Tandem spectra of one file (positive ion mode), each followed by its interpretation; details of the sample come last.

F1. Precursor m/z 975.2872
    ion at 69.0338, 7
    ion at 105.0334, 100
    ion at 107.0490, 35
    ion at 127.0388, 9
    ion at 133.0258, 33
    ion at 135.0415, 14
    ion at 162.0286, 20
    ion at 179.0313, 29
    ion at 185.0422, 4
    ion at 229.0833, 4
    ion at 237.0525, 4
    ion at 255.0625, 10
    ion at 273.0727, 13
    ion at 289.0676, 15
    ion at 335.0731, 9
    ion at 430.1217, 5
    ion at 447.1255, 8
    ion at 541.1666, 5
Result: Ion formula probably C47H52NaO21+. Estimated probability 0.56. It comes off at 4.7 min.
Peak formulas, by exact mass: m/z 69.0338 C4H5O+; m/z 105.0334 C7H5O+; m/z 107.0490 C7H7O+; m/z 127.0388 C6H7O3+; m/z 133.0258 C6H6NaO2+; m/z 135.0415 C6H8NaO2+; m/z 162.0286 C7H7NaO3+•; m/z 179.0313 C7H8NaO4+; m/z 237.0525 C13H10NaO3+; m/z 255.0625 C13H12NaO4+; m/z 273.0727 C13H14NaO5+; m/z 289.0676 C13H14NaO6+; m/z 335.0731 C14H16NaO8+; m/z 447.1255 C20H24NaO10+; m/z 541.1666 C26H30NaO11+

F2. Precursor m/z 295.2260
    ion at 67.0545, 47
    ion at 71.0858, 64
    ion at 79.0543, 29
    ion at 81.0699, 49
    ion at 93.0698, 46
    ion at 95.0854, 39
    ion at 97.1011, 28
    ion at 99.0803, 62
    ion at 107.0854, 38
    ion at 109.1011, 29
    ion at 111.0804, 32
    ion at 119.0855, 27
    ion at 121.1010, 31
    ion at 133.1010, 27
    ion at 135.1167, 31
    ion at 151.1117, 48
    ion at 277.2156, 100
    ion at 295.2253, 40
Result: Likely formula C18H30O3 ([M+H]+, ion C18H31O3+). Class: Fatty Acyls. Estimated probability 0.96. It comes off at 4.6 min.
Peak formulas, by exact mass: m/z 67.0545 C5H7+; m/z 71.0858 C5H11+; m/z 79.0543 C6H7+; m/z 81.0699 C6H9+; m/z 93.0698 C7H9+; m/z 95.0854 C7H11+; m/z 97.1011 C7H13+; m/z 99.0803 C6H11O+; m/z 107.0854 C8H11+; m/z 109.1011 C8H13+; m/z 111.0804 C7H11O+; m/z 119.0855 C9H11+; m/z 121.1010 C9H13+; m/z 133.1010 C10H13+; m/z 135.1167 C10H15+; m/z 151.1117 C10H15O+; m/z 277.2156 C18H29O2+ loss of H2O; m/z 295.2253 precursor

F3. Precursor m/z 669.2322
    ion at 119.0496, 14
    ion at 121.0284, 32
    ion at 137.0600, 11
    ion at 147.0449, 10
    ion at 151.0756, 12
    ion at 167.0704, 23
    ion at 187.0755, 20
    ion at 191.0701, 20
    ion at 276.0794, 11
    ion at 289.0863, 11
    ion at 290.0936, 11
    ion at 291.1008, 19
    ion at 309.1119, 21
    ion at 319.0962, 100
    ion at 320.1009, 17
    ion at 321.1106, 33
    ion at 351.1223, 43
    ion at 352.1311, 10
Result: Ion formula probably C38H37O11+. Estimated probability 0.67. It comes off at 4.7 min.
Peak formulas, by exact mass: m/z 119.0496 C8H7O+; m/z 121.0284 C7H5O2+; m/z 137.0600 C8H9O2+; m/z 147.0449 C9H7O2+; m/z 151.0756 C9H11O2+; m/z 167.0704 C9H11O3+; m/z 187.0755 C12H11O2+; m/z 191.0701 C11H11O3+; m/z 289.0863 C19H13O3+; m/z 290.0936 C19H14O3+•; m/z 291.1008 C19H15O3+; m/z 309.1119 C19H17O4+; m/z 319.0962 C20H15O4+; m/z 351.1223 C21H19O5+; m/z 352.1311 C21H20O5+•

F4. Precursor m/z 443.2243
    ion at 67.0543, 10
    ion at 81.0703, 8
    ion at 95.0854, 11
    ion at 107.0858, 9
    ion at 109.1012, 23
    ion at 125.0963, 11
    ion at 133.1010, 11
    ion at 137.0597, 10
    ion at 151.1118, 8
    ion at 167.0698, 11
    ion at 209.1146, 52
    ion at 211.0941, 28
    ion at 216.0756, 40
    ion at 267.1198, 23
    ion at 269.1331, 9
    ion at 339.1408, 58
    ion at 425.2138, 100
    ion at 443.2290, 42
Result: Ion formula probably C20H36NaO9+. Another ion of the same compound would help confirm this. Estimated probability 0.66. It comes off at 4.7 min.
Peak formulas, by exact mass: m/z 67.0543 C5H7+; m/z 81.0703 C6H9+; m/z 95.0854 C7H11+; m/z 107.0858 C8H11+; m/z 109.1012 C8H13+; m/z 125.0963 C8H13O+; m/z 133.1010 C10H13+; m/z 137.0597 C8H9O2+; m/z 151.1118 C10H15O+; m/z 167.0698 C9H11O3+; m/z 209.1146 C10H18NaO3+; m/z 211.0941 C9H16NaO4+; m/z 267.1198 C12H20NaO5+; m/z 339.1408 C15H24NaO7+; m/z 425.2138 C20H34NaO8+ loss of H2O; m/z 443.2290 precursor

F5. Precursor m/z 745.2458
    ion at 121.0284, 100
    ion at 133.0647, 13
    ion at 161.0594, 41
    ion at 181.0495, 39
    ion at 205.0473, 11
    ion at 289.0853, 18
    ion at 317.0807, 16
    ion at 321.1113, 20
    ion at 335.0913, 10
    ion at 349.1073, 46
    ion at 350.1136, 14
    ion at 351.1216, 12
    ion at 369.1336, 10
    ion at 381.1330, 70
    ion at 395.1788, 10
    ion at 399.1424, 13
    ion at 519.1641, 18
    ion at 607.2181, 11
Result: Ion formula probably C38H42NaO14+. Another ion of the same compound would help confirm this. Estimated probability 0.78. It comes off at 4.6 min.
Peak formulas, by exact mass: m/z 121.0284 C7H5O2+; m/z 133.0647 C9H9O+; m/z 161.0594 C10H9O2+; m/z 181.0495 C9H9O4+; m/z 205.0473 C9H10NaO4+; m/z 289.0853 C19H13O3+; m/z 317.0807 C20H13O4+; m/z 321.1113 C20H17O4+; m/z 335.0913 C20H15O5+; m/z 349.1073 C21H17O5+; m/z 351.1216 C21H19O5+; m/z 369.1336 C21H21O6+; m/z 381.1330 C22H21O6+; m/z 395.1788 C31H23+; m/z 607.2181 C33H35O11+

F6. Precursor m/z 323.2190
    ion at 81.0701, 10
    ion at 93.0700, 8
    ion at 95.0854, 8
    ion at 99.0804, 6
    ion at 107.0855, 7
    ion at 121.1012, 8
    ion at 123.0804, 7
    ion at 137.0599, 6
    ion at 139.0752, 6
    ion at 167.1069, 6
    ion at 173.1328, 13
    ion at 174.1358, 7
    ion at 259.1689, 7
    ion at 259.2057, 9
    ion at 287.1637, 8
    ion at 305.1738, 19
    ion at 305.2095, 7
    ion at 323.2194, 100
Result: Mass differences fit H2O to 305.2095. By mass alone: 123.0804 C8H11O+, 121.1012 C9H13+, 107.0855 C8H11+, 99.0804 C6H11O+, 95.0854 C7H11+, 93.0700 C7H9+, 81.0701 C6H9+. No confident formula. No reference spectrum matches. It comes off at 4.6 min.

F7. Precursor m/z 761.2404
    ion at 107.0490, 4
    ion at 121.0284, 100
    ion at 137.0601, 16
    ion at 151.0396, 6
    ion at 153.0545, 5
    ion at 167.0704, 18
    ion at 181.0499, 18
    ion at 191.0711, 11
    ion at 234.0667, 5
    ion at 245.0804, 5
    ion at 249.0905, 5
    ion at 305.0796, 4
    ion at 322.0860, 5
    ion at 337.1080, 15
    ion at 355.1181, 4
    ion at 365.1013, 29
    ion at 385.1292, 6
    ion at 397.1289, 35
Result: By mass alone: 167.0704 C9H11O3+, 153.0545 C8H9O3+, 137.0601 C8H9O2+. No confident formula. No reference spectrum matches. It comes off at 4.6 min.

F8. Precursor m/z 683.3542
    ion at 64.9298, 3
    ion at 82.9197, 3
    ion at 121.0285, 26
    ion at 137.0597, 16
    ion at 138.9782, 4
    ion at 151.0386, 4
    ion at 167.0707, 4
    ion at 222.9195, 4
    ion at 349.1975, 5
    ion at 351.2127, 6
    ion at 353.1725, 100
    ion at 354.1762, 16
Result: Ion formula probably C40H52NaO8+. Estimated probability 0.78. It comes off at 4.6 min.
Peak formulas, by exact mass: m/z 121.0285 C7H5O2+; m/z 137.0597 C8H9O2+; m/z 151.0386 C8H7O3+; m/z 167.0707 C9H11O3+; m/z 349.1975 C18H30NaO5+; m/z 353.1725 C20H26NaO4+

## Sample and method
Mass spectrometer: Q Exactive
Preparation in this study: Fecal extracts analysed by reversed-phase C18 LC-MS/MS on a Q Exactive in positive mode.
This injection: run type: medium control
Project: ONR Primary - Rat - fecal
Repository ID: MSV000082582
